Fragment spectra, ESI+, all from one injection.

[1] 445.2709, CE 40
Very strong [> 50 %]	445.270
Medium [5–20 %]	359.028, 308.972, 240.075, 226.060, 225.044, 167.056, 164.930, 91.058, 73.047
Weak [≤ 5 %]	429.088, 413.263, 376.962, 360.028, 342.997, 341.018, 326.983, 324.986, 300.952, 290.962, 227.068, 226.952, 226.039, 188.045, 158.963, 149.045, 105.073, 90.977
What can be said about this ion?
Reads as siloxane background ion. Confidence 0.95. Elutes at 664 s.

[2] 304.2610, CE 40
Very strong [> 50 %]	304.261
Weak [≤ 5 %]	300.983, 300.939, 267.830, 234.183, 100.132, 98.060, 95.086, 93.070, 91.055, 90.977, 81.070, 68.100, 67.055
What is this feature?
Best ion formula, uncertain: C18H35NNaO+. May be an in-source fragment. Elutes at 665 s.

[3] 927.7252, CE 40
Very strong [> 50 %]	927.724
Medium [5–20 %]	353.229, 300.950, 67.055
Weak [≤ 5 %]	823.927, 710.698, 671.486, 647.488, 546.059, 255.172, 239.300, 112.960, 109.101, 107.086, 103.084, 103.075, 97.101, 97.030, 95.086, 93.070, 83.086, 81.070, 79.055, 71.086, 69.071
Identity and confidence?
Assigned ions: 353.229 C27H29+, 95.086 C7H11+, 67.055 C5H7+. Ion C55H100NaO9+, likely [M+Na]+ of C55H100O9; structure open. Confidence 0.80. Elutes at 665 s.

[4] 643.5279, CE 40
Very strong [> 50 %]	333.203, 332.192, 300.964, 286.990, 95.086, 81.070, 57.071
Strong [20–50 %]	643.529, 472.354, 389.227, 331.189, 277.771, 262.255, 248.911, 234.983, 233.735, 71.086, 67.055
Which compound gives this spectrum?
Ion formula C39H72NaO5+; adduct and structure open. Class: Glycerolipids. A better scan would help confirm this. Confidence 0.96. Elutes at 665 s.

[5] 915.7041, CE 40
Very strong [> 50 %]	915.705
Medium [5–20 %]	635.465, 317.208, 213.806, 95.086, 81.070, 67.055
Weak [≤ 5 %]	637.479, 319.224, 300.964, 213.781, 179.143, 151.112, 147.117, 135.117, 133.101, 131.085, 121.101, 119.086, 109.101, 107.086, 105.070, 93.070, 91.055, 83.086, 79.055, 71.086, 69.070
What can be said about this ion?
Assigned ions: 317.208 C18H30NaO3+, 81.070 C6H9+, 67.055 C5H7+. Ion C57H96NaO7+, likely [M+Na]+ of C57H96O7; structure open. Confidence 0.79. Elutes at 666 s.

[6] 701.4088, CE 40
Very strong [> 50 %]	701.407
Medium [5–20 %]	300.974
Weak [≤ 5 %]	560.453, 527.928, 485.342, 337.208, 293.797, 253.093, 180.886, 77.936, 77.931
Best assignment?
Ion formula C42H63KO4P+; adduct and structure open. This ion alone may not settle the call. Elutes at 666 s.

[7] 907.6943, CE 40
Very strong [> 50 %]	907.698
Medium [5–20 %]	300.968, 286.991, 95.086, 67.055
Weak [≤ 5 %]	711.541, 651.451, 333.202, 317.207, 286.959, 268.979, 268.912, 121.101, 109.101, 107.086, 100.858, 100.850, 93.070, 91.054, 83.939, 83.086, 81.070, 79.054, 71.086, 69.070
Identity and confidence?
Fragments with one fitting formula: 95.086 C7H11+, 93.070 C7H9+, 81.070 C6H9+, 69.070 C5H9+, 67.055 C5H7+. Formula: undetermined. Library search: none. Elutes at 665 s.

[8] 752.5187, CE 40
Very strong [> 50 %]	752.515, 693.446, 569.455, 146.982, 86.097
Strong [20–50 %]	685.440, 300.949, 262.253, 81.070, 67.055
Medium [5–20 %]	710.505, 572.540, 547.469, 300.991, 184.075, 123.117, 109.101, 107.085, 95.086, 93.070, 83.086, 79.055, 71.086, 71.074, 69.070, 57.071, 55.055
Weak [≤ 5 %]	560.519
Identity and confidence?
Losses from the precursor: C3H9N to 693.446. Fragments with one fitting formula: 95.086 C7H11+, 86.097 C5H12N+, 81.070 C6H9+, 67.055 C5H7+, 57.071 C4H9+. Formula: undetermined. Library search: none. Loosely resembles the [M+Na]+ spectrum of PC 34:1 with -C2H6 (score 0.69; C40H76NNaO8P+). Elutes at 666 s.

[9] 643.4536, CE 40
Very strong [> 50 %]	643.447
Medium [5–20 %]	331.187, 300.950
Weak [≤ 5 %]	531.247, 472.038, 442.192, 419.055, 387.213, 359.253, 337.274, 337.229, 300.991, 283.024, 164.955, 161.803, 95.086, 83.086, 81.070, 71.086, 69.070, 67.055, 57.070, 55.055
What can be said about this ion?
Best ion formula, uncertain: C37H64NaO7+. This ion alone may not settle the call. The spectrum may be mixed. Elutes at 664 s.

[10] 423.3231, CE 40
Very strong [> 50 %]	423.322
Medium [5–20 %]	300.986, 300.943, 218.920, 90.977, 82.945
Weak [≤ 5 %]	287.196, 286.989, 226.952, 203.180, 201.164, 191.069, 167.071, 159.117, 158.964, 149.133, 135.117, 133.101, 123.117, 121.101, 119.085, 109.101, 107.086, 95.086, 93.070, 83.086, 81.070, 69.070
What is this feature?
Fragments with one fitting formula: 109.101 C8H13+, 107.086 C8H11+, 95.086 C7H11+, 81.070 C6H9+, 69.070 C5H9+. Formula: undetermined. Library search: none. Elutes at 667 s.

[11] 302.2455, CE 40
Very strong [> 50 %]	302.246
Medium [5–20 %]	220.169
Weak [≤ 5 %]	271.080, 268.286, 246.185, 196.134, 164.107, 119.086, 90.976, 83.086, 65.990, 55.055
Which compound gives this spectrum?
Ion formula C18H33NNaO+; adduct and structure open. This ion alone may not settle the call. Elutes at 665 s.

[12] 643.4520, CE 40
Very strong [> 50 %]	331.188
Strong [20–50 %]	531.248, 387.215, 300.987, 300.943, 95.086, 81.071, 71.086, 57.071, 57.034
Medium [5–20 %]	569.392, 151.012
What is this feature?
Fragments with one fitting formula: 95.086 C7H11+, 81.071 C6H9+, 71.086 C5H11+, 57.071 C4H9+, 57.034 C3H5O+. Formula: undetermined. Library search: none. The spectrum may be mixed. Elutes at 666 s.

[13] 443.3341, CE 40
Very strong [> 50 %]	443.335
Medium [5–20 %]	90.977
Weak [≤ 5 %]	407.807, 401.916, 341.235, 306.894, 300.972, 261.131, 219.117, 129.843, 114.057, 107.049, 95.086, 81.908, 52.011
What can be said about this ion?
Fragments with one fitting formula: 107.049 C7H7O+, 95.086 C7H11+. Formula: undetermined. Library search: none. Elutes at 666 s.

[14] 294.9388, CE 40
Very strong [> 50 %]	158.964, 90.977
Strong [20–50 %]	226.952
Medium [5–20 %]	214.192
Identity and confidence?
Reads as inorganic or metal-containing ion. Confidence 0.80. Elutes at 664 s.

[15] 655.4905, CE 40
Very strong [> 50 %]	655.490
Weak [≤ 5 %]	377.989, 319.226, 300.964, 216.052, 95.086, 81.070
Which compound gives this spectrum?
Best ion formula, uncertain: C39H68NaO6+. A better scan would help confirm this. Elutes at 665 s.

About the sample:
Source: Triticum aestivum
Acquired on: Thermo Q Exactive HF-X Orbitrap
Method: positive polarity, C18
Material: grain
Extract: 80% methanol
Strain: Zhoumai 22
Run details: cultivar: ZM22; chromatography: Reversed phase; Thermo Hypersil GOLD C18 (100 x 2.1mm, 1.9um)
Title: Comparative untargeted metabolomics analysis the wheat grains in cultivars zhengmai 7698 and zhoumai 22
